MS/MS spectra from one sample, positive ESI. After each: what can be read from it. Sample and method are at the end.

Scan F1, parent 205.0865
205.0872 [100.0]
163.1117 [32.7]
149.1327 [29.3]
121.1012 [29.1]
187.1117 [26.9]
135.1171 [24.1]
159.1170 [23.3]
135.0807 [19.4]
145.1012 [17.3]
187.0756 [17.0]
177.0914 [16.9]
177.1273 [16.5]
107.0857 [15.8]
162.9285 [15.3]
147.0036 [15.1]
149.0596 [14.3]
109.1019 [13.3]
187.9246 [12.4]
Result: Tentative composition C12H13O3+. Retention time: 38.6 min.

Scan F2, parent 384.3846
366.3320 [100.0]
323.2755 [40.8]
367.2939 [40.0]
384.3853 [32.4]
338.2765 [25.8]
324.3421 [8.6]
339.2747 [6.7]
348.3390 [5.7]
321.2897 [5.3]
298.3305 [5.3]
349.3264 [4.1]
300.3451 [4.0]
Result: Tentative composition C24H50NO2+. Much of the strong signal is not assigned to this ion. Retention time: 38.5 min.

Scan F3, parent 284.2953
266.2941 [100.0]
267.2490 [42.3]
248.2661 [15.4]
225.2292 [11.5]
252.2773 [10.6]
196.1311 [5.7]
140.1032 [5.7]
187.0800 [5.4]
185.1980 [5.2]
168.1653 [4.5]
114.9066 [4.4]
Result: Tentative composition C18H38NO+. Retention time: 38.9 min.

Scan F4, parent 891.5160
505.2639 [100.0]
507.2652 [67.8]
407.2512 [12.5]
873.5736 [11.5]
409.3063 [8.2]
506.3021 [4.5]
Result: Tentative composition C50H77NaO10P+. This scan alone may not settle the call. Retention time: 38.1 min.

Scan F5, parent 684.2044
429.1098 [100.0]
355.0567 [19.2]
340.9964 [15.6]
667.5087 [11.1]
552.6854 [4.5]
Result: Reads as siloxane background ion. This scan alone may not settle the call. (p = 0.93). Retention time: 38.1 min.

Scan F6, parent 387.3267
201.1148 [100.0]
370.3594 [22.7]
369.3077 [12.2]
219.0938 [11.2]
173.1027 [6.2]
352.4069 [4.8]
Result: Tentative composition C24H44NaO2+. This ion alone may not settle the call. Much of the strong signal is not assigned to this ion. Retention time: 38.3 min.

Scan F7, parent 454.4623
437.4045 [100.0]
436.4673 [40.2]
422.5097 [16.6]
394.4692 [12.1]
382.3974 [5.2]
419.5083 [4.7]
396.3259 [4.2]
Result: Tentative composition C29H60NO2+. This scan alone may not settle the call. Much of the strong signal is not assigned to this ion. Retention time: 38.0 min.

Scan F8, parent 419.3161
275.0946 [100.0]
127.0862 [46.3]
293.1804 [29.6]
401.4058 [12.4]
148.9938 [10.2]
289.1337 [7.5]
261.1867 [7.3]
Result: The ion is C26H43O4+. This scan alone may not settle the call. Much of the strong signal is not assigned to this ion. Retention time: 39.2 min.

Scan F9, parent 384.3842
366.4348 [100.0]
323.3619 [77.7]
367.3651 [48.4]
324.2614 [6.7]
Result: The ion is C24H50NO2+. This scan alone may not settle the call. Much of the strong signal is not assigned to this ion. Retention time: 39.6 min.

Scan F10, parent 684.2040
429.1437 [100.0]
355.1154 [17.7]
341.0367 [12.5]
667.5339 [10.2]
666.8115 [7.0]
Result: Reads as siloxane background ion. This scan alone may not settle the call. (p = 0.93). Retention time: 39.2 min.

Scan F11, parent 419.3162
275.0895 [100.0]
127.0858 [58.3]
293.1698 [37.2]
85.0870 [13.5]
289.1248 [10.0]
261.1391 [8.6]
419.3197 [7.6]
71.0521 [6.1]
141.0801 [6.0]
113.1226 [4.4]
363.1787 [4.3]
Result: The ion is C26H43O4+. This scan alone may not settle the call. Much of the strong signal is not assigned to this ion. Retention time: 38.1 min.

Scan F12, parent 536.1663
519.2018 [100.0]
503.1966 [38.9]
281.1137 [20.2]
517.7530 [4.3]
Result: Reads as siloxane background ion. This scan alone may not settle the call. (p = 0.93). Retention time: 38.0 min.

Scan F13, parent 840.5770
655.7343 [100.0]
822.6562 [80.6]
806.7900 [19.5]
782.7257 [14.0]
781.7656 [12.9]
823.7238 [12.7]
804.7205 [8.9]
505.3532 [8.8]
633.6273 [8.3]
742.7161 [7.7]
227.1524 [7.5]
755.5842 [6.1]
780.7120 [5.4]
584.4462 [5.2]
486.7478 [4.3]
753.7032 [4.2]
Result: Tentative composition C46H83NO10P+. Much of the strong signal is not assigned to this ion. Retention time: 38.4 min.

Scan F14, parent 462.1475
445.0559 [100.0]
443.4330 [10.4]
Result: Tentative composition C22H30ClNNaO4S+. This scan alone may not settle the call. Much of the strong signal is not assigned to this ion. Retention time: 39.1 min.

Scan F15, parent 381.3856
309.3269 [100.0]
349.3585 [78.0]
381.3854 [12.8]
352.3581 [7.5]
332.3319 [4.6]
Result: Tentative composition C24H49N2O+. This scan alone may not settle the call. (p = 0.70). Retention time: 37.9 min.
Peak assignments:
  309.3269 C20H41N2+ (C4H8O lost)
  332.3319 C23H42N+ (CH7NO lost)
  349.3585 C23H45N2+ (CH4O lost)
  352.3581 C23H46NO+ (CH3N lost)
  381.3854 C24H49N2O+ (precursor)

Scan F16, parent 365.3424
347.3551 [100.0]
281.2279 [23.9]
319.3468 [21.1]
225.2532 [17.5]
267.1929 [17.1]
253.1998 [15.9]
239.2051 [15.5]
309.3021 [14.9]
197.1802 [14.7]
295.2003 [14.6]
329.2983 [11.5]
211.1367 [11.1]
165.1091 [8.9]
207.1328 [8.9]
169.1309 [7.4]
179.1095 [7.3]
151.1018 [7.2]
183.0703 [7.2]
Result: The ion is C24H45O2+. This scan alone may not settle the call. Much of the strong signal is not assigned to this ion. Retention time: 37.7 min.

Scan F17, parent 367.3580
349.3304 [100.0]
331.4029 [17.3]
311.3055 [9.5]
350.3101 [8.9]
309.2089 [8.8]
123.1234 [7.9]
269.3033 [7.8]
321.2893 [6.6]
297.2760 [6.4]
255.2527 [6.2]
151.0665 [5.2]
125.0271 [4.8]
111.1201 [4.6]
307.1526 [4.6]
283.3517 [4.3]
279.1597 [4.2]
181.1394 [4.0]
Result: The ion is C24H47O2+. This scan alone may not settle the call. Much of the strong signal is not assigned to this ion. Retention time: 38.8 min.

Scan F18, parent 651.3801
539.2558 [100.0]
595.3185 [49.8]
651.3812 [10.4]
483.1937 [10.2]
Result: Candidate ion formulas, none certain: C39H56O6P+ (100% of fragment height). Losses from the precursor: C4H8 to 595.3185. Retention time: 39.3 min.

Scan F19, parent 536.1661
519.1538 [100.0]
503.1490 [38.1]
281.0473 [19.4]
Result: Reads as siloxane background ion. This scan alone may not settle the call. (p = 0.93). Retention time: 39.1 min.

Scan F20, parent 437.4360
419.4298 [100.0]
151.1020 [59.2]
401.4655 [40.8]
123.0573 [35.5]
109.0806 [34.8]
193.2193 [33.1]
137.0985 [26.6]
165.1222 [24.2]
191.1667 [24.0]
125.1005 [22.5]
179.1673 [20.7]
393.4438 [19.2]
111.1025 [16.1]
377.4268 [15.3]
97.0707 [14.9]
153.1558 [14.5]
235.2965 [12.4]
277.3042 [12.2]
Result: Tentative composition C29H57O2+. Much of the strong signal is not assigned to this ion. Retention time: 38.7 min.

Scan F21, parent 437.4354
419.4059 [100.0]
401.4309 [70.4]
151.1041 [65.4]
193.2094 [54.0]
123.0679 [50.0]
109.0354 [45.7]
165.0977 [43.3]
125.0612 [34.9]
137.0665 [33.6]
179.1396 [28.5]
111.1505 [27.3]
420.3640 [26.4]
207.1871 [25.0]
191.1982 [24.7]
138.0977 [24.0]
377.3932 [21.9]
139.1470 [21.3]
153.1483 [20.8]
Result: The ion is C29H57O2+. This scan alone may not settle the call. Much of the strong signal is not assigned to this ion. Retention time: 37.6 min.

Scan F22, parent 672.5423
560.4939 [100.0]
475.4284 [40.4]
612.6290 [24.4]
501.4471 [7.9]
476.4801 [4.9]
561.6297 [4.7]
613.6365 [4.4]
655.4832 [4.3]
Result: Reads as inorganic or metal-containing ion. This scan alone may not settle the call. (p = 0.77). Retention time: 37.9 min.

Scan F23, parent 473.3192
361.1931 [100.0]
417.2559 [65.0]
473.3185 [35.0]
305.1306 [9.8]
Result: Likely formula C29H45O3P ([M+H]+, ion C29H46O3P+). Class: Benzene and substituted derivatives. (p = 0.70). Retention time: 37.7 min.
Peak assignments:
  305.1306 C17H22O3P+ (C12H24 lost)
  361.1931 C21H30O3P+ (C8H16 lost)
  417.2559 C25H38O3P+ (C4H8 lost)
  473.3185 C29H46O3P+ (precursor)
Candidates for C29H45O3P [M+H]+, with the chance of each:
  CC(C)(C)c1ccc(OP(C)(=O)Oc2ccc(C(C)(C)C)cc2C(C)(C)C)c(C(C)(C)C)c1 30%
  bis(2,4-ditert-butylphenyl) methyl phosphite, COP(Oc1ccc(C(C)(C)C)cc1C(C)(C)C)Oc1ccc(C(C)(C)C)cc1C(C)(C)C 11%
  Cc1cc(C(C)(C)C)c(OP(O)Oc2ccc(C(C)(C)C)cc2C(C)(C)C)c(C(C)(C)C)c1 4%
  Cc1cc(C(C)(C)C)cc(C(C)(C)C)c1OP(O)Oc1ccc(C(C)(C)C)cc1C(C)(C)C 3%
  not listed 52%

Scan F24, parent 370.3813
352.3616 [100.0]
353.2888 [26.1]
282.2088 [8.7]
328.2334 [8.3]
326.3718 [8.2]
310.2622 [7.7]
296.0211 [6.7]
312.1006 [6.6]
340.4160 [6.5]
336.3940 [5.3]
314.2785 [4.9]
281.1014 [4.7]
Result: Tentative composition C22H48N3O+. This scan alone may not settle the call. Much of the strong signal is not assigned to this ion. Retention time: 38.6 min.

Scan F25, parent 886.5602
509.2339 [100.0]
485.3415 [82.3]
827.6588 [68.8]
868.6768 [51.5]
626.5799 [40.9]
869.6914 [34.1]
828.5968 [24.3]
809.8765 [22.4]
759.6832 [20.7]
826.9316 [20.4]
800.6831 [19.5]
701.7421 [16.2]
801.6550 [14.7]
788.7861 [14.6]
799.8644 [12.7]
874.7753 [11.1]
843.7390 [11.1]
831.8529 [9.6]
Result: Tentative composition C50H81NO10P+. This ion alone may not settle the call. Much of the strong signal is not assigned to this ion. Retention time: 37.9 min.

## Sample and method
Organism or sample type: Homo sapiens
Instrument: LTQ Orbitrap Velos
Preparation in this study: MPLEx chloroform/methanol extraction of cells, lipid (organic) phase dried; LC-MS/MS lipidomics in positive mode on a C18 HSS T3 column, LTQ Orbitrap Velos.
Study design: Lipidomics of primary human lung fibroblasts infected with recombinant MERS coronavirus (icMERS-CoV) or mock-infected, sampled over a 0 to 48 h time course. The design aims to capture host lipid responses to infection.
This injection: time: 24 h; material: primary lung fibroblasts; method: lipidomics LC-MS/MS, HSST3 column, positive mode; treatment: mock infection (control)
Data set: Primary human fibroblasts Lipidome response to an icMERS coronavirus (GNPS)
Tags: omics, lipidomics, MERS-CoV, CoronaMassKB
